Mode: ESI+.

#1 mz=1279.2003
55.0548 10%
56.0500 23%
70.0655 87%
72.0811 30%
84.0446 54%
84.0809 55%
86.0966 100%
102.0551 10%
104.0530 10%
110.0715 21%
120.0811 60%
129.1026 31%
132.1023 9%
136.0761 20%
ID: By mass alone: 136.0761 C8H10NO+, 132.1023 C6H14NO2+, 129.1026 C6H13N2O+, 120.0811 C8H10N+, 110.0715 C5H8N3+, 102.0551 C4H8NO2+, 86.0966 C5H12N+, 84.0809 C5H10N+, 84.0446 C4H6NO+, 72.0811 C4H10N+, 70.0655 C4H8N+, 56.0500 C3H6N+, 55.0548 C4H7+. Often a marker: 136.0761 (tyrosine immonium), 120.0811 (phenylalanine immonium), 110.0715 (histidine immonium); isomers are possible. No formula scored well. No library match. RT 223 s.

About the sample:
Species: Homo sapiens
MS platform: Q Exactive
Study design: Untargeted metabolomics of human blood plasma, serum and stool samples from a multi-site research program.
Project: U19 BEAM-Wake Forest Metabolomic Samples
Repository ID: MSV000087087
